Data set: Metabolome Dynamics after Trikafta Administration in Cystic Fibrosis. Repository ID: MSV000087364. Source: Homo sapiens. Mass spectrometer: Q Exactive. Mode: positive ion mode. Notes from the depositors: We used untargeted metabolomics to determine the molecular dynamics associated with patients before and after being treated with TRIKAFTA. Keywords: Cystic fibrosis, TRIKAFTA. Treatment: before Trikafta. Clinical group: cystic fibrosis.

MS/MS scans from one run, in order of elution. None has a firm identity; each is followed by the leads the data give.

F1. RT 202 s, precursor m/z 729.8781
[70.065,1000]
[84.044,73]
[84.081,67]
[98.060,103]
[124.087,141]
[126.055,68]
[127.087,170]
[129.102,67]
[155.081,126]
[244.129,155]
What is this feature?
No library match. No confident formula. Fragments with one fitting formula: 84.081 C5H10N+, 84.044 C4H6NO+, 70.065 C4H8N+. Commonly read as 70.065 (proline immonium), though other structures fit.

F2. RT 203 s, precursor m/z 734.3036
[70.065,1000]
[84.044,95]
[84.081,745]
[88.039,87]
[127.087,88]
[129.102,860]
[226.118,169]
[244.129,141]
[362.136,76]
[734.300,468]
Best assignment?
Likely formula C29H47N7O13S ([M+H]+, ion C29H48N7O13S+).
Possible structures for C29H47N7O13S [M+H]+ (probability): CSCCC(NC(=O)C(CC(=O)O)NC(=O)C1CCCN1C(=O)C(CCC(=O)O)NC(=O)C(CCCCN)NC(=O)C(N)CC(=O)O)C(=O)O (in silico): 0.10 | CSCCC(NC(=O)C(CC(=O)O)NC(=O)C1CCCN1C(=O)C(CCC(=O)O)NC(=O)C(CC(=O)O)NC(=O)C(N)CCCCN)C(=O)O (in silico): 0.04 | none of these: 0.86
Fragment ions: 70.065 = C4H8N+ | 84.044 = C4H6NO+ | 84.081 = C5H10N+ | 88.039 = C3H6NO2+ | 127.087 = C6H11N2O+ | 129.102 = C6H13N2O+ | 226.118 = C10H16N3O3+ | 734.300 = C29H48N7O13S+ (precursor)

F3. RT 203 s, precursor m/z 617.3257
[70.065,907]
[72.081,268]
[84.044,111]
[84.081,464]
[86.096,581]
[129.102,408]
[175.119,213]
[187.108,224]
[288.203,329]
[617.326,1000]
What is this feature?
Likely formula C25H44N8O10 ([M+H]+, ion C25H45N8O10+). A better scan would help confirm this.
Fragment ions: 70.065 = C4H8N+ | 72.081 = C4H10N+ | 84.044 = C4H6NO+ | 84.081 = C5H10N+ | 86.096 = C5H12N+ | 129.102 = C6H13N2O+ | 175.119 = C6H15N4O2+ | 187.108 = C8H15N2O3+ | 288.203 = C12H26N5O3+ | 617.326 = C25H45N8O10+ (precursor)

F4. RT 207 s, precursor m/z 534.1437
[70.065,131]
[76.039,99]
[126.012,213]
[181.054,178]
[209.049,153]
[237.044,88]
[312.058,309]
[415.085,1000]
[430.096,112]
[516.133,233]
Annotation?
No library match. No confident formula. Precursor loses H2O to 516.133. Fragments with one fitting formula: 76.039 C2H6NO2+, 70.065 C4H8N+.

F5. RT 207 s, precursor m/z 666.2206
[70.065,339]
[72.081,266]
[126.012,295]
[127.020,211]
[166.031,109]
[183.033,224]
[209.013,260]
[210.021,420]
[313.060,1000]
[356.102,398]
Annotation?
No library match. No confident formula. Fragments with one fitting formula: 72.081 C4H10N+, 70.065 C4H8N+. Commonly read as 70.065 (proline immonium), though other structures fit.

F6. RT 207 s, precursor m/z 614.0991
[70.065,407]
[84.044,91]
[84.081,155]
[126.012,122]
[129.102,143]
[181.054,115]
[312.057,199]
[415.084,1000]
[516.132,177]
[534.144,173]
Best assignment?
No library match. No confident formula. Precursor loses SO3 to 534.144. Fragments with one fitting formula: 84.081 C5H10N+, 84.044 C4H6NO+, 70.065 C4H8N+. Commonly read as 84.081 (lysine or pipecolate immonium), 70.065 (proline immonium), though other structures fit.

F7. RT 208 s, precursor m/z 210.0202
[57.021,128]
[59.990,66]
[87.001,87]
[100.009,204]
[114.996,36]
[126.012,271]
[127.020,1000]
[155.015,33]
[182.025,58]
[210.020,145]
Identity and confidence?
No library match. Candidate ion formulas, none certain: C9H8NO3S+, score 0.41.

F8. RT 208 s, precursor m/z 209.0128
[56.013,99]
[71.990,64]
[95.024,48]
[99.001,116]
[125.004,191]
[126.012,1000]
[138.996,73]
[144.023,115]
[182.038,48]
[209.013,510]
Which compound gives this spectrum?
Reads as iron adduct ion (FeC8H11NO2+).

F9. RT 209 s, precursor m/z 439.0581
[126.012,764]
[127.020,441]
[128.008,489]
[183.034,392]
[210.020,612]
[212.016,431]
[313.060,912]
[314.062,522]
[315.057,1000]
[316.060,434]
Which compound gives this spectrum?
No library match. No confident formula.

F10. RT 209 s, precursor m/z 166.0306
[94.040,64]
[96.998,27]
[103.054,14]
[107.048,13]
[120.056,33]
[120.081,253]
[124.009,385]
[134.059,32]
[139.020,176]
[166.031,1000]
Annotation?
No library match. No confident formula. Precursor loses HCN to 139.020.

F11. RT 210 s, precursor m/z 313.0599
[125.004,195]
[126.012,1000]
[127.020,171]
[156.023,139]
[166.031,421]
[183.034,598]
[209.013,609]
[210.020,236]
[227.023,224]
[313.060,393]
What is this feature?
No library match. Candidate ion formulas, none certain: C11H13N4O5S+, score 0.38.

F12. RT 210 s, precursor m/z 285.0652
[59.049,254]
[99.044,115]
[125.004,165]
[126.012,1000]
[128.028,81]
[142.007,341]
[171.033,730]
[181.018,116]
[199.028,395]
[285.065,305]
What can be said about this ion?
Likely formula C10H12N4O4S ([M+H]+, ion C10H13N4O4S+).
Fragment ions: 59.049 = C3H7O+ | 99.044 = C5H7O2+ | 126.012 = C4H4N3S+ | 128.028 = C4H6N3S+ | 142.007 = C4H4N3OS+ | 171.033 = C5H7N4OS+ | 181.018 = C6H5N4OS+ | 199.028 = C6H7N4O2S+ (loss of C4H6O2) | 285.065 = C10H13N4O4S+ (precursor)

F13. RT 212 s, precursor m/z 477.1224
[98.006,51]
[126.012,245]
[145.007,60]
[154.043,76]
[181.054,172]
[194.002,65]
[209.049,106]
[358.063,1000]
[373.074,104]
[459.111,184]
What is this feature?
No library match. Candidate ion formulas, none certain: C24H21N4O5S+, score 0.13. Precursor loses H2O to 459.111.

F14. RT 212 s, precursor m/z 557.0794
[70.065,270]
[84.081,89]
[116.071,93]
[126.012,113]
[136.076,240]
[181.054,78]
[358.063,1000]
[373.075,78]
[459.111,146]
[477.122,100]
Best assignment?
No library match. No confident formula. Precursor loses SO3 to 477.122. Fragments with one fitting formula: 116.071 C5H10NO2+, 84.081 C5H10N+, 70.065 C4H8N+. Commonly read as 70.065 (proline immonium), though other structures fit.

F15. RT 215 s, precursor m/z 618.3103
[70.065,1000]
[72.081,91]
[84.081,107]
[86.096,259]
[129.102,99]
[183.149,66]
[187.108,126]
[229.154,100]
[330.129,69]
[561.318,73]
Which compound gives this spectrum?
Likely formula C25H43N7O11 ([M+H]+, ion C25H44N7O11+).
Possible structures for C25H43N7O11 [M+H]+ (probability): CCC(C)C(NC(=O)C(CC(=O)O)NC(=O)C(NC(=O)C(N)CC(=O)O)C(C)C)C(=O)NC(CCCNC(N)=O)C(=O)O (in silico): 0.11 | none of these: 0.89
Fragment ions: 70.065 = C4H8N+ | 72.081 = C4H10N+ | 84.081 = C5H10N+ | 86.096 = C5H12N+ | 129.102 = C6H13N2O+ | 183.149 = C10H19N2O+ | 187.108 = C8H15N2O3+ | 229.154 = C11H21N2O3+

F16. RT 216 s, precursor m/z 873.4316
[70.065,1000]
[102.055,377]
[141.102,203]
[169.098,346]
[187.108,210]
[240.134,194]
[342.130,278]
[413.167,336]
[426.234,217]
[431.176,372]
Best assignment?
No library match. No confident formula. Fragments with one fitting formula: 102.055 C4H8NO2+, 70.065 C4H8N+. Commonly read as 70.065 (proline immonium), though other structures fit.

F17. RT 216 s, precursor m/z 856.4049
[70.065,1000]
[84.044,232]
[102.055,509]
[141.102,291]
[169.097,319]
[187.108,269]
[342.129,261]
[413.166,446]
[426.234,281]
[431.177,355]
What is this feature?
Ion formula probably C36H58N9O15+.
Possible structures for C36H57N9O15 [M+H]+ (probability): CC(=O)NC(CO)C(=O)NC(CCC(=O)O)C(=O)NC(C(=O)NC(C)C(=O)N1CCCC1C(=O)NC(C)C(=O)NC(C)C(=O)N1CCCC1C(=O)NC(C)C(=O)O)C(C)O (in silico): 0.12 | none of these: 0.88
Fragment ions: 70.065 = C4H8N+ | 84.044 = C4H6NO+ | 102.055 = C4H8NO2+ | 141.102 = C7H13N2O+ | 169.097 = C8H13N2O2+ | 187.108 = C8H15N2O3+

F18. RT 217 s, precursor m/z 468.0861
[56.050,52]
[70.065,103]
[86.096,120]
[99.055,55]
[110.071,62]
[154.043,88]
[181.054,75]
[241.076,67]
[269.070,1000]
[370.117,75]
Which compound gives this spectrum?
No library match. No confident formula. Fragments with one fitting formula: 99.055 C4H7N2O+, 86.096 C5H12N+, 70.065 C4H8N+, 56.050 C3H6N+.

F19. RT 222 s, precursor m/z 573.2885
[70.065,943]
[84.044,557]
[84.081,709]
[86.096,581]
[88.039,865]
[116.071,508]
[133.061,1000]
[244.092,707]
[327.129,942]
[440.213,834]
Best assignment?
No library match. No confident formula. Fragments with one fitting formula: 116.071 C5H10NO2+, 88.039 C3H6NO2+, 86.096 C5H12N+, 84.081 C5H10N+, 84.044 C4H6NO+, 70.065 C4H8N+. Commonly read as 86.096 (leucine or isoleucine immonium), 84.081 (lysine or pipecolate immonium), 84.044 (glutamate or glutamine fragment), though other structures fit.

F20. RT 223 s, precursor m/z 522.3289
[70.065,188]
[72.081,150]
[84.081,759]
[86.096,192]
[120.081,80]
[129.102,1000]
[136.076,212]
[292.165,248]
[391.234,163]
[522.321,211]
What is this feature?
Ion formula probably C26H44N5O6+.
Fragment ions: 70.065 = C4H8N+ | 72.081 = C4H10N+ | 84.081 = C5H10N+ | 86.096 = C5H12N+ | 120.081 = C8H10N+ | 129.102 = C6H13N2O+ | 136.076 = C8H10NO+ | 292.165 = C15H22N3O3+ | 391.234 = C20H31N4O4+

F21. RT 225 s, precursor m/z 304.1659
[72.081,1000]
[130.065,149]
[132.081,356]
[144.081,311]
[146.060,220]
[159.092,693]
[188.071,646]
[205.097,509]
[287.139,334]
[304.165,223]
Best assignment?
Tentatively tryptophylvaline, CC(C)C(NC(=O)C(N)Cc1c[nH]c2ccccc12)C(=O)O or a related isomer (C16H21N3O3, [M+H]+). Class: Carboxylic acids and derivatives. A better scan would help confirm this.
Possible structures for C16H21N3O3 [M+H]+ (probability): tryptophylvaline, CC(C)C(NC(=O)C(N)Cc1c[nH]c2ccccc12)C(=O)O: 0.67 | none of these: 0.33
Fragment ions: 72.081 = C4H10N+ | 130.065 = C9H8N+ | 132.081 = C9H10N+ | 144.081 = C10H10N+ | 146.060 = C9H8NO+ | 159.092 = C10H11N2+ | 188.071 = C11H10NO2+ | 205.097 = C11H13N2O2+ (loss of C5H9NO) | 287.139 = C16H19N2O3+ (loss of NH3) | 304.165 = C16H22N3O3+ (precursor)

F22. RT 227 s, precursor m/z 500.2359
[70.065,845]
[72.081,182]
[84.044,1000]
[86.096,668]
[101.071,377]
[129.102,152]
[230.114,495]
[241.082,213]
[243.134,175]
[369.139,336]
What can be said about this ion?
Likely formula C21H33N5O9 ([M+H]+, ion C21H34N5O9+).
Fragment ions: 70.065 = C4H8N+ | 72.081 = C4H10N+ | 84.044 = C4H6NO+ | 86.096 = C5H12N+ | 101.071 = C4H9N2O+ | 129.102 = C6H13N2O+ | 230.114 = C9H16N3O4+ | 241.082 = C10H13N2O5+ | 243.134 = C11H19N2O4+ | 369.139 = C15H21N4O7+

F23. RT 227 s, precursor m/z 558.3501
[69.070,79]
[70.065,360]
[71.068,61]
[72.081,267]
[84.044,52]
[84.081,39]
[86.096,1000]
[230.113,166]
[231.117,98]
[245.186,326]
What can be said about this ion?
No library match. No confident formula. Fragments with one fitting formula: 86.096 C5H12N+, 84.044 C4H6NO+, 72.081 C4H10N+, 70.065 C4H8N+, 69.070 C5H9+. Commonly read as 86.096 (leucine or isoleucine immonium), 70.065 (proline immonium), though other structures fit.

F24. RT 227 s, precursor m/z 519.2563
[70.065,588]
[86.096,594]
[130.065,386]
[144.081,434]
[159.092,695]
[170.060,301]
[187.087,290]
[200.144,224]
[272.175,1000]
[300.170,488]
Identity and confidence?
Tentatively CCC(C)C(NC(=O)C(N)Cc1c[nH]c2ccccc12)C(=O)NCC(=O)NCC(=O)NC(CO)C(=O)O or a related isomer (C24H34N6O7, [M+H]+). Class: Polypeptides.
Possible structures for C24H34N6O7 [M+H]+ (probability): CCC(C)C(NC(=O)C(N)Cc1c[nH]c2ccccc12)C(=O)NCC(=O)NCC(=O)NC(CO)C(=O)O: 0.34 | CC(C)CC(NC(=O)C(N)Cc1c[nH]c2ccccc12)C(=O)NCC(=O)NCC(=O)NC(CO)C(=O)O (in silico): 0.03 | none of these: 0.63
Fragment ions: 70.065 = C4H8N+ | 86.096 = C5H12N+ | 130.065 = C9H8N+ | 144.081 = C10H10N+ | 159.092 = C10H11N2+ | 170.060 = C11H8NO+ | 187.087 = C11H11N2O+ | 200.144 = C14H18N+ | 272.175 = C16H22N3O+ | 300.170 = C17H22N3O2+

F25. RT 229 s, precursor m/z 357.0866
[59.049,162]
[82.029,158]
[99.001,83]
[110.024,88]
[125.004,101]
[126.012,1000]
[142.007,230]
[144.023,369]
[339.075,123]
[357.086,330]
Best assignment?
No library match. Candidate ion formulas, none certain: C13H17N4O6S+, score 0.37. Precursor loses H2O to 339.075. Fragments with one fitting formula: 110.024 C5H4NO2+, 82.029 C4H4NO+, 59.049 C3H7O+.

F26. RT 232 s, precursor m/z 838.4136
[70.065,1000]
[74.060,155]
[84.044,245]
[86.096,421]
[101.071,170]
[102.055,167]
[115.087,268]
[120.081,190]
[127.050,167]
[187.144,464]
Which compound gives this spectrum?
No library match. No confident formula. Fragments with one fitting formula: 120.081 C8H10N+, 115.087 C5H11N2O+, 102.055 C4H8NO2+, 101.071 C4H9N2O+, 86.096 C5H12N+, 84.044 C4H6NO+, 74.060 C3H8NO+, 70.065 C4H8N+. Commonly read as 120.081 (phenylalanine immonium), 86.096 (leucine or isoleucine immonium), 84.044 (glutamate or glutamine fragment), though other structures fit.

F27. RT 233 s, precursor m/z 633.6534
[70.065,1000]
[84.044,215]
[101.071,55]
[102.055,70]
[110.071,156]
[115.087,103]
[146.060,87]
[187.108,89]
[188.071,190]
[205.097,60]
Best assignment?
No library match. No confident formula. Fragments with one fitting formula: 115.087 C5H11N2O+, 102.055 C4H8NO2+, 101.071 C4H9N2O+, 84.044 C4H6NO+, 70.065 C4H8N+. Commonly read as 84.044 (glutamate or glutamine fragment), 70.065 (proline immonium), though other structures fit.

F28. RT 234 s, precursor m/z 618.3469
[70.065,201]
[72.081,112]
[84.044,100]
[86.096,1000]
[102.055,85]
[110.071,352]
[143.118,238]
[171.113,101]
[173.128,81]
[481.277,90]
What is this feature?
Likely formula C26H47N7O10 ([M+H]+, ion C26H48N7O10+).
Fragment ions: 70.065 = C4H8N+ | 72.081 = C4H10N+ | 84.044 = C4H6NO+ | 86.096 = C5H12N+ | 102.055 = C4H8NO2+ | 110.071 = C5H8N3+ | 143.118 = C7H15N2O+ | 171.113 = C8H15N2O2+ | 173.128 = C8H17N2O2+

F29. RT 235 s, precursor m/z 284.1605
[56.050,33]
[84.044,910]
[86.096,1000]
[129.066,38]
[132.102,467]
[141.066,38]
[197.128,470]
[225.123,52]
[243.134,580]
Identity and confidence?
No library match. Candidate ion formulas, none certain: C13H22N3O4+, score 0.72. The first would be C13H21N3O4 as [M+H]+. If C13H22N3O4+: fragment formulas: 243.134 C11H19N2O4+, 225.123 C11H17N2O3+, 197.128 C10H17N2O2+, 132.102 C6H14NO2+, 86.096 C5H12N+, 84.044 C4H6NO+.

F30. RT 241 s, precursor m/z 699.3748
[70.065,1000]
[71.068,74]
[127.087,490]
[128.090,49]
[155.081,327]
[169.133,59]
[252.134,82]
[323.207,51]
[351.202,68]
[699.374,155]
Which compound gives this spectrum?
Likely formula C31H51N7O11 ([M+H]+, ion C31H52N7O11+). Class: Polypeptides. What was isolated is the M+1 isotope of that ion.

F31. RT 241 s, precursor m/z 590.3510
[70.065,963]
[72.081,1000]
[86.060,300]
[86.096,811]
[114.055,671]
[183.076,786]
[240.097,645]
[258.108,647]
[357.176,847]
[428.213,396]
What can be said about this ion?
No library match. No confident formula. Fragments with one fitting formula: 114.055 C5H8NO2+, 86.096 C5H12N+, 86.060 C4H8NO+, 72.081 C4H10N+, 70.065 C4H8N+. Commonly read as 86.096 (leucine or isoleucine immonium), 70.065 (proline immonium), though other structures fit.

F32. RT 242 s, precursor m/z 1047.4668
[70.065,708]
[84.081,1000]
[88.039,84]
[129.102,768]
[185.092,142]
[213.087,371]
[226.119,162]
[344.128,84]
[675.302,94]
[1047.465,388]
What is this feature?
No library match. No confident formula. Fragments with one fitting formula: 88.039 C3H6NO2+, 84.081 C5H10N+, 70.065 C4H8N+. Commonly read as 84.081 (lysine or pipecolate immonium), 70.065 (proline immonium), though other structures fit.

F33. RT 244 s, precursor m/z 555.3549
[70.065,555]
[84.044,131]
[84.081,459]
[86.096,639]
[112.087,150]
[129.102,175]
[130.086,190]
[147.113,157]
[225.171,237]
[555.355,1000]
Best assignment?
Ion formula probably C26H47N6O7+. The call may need more than this one scan.
Fragment ions: 70.065 = C4H8N+ | 84.044 = C4H6NO+ | 84.081 = C5H10N+ | 86.096 = C5H12N+ | 112.087 = C5H10N3+ | 129.102 = C6H13N2O+ | 130.086 = C6H12NO2+ | 147.113 = C6H15N2O2+ | 225.171 = C11H21N4O+ | 555.355 = C26H47N6O7+ (precursor)

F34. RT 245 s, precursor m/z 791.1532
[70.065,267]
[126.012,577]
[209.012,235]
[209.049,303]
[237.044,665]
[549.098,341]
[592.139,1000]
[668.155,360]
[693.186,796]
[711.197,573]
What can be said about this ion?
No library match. No confident formula. Fragments with one fitting formula: 70.065 C4H8N+. Commonly read as 70.065 (proline immonium), though other structures fit.
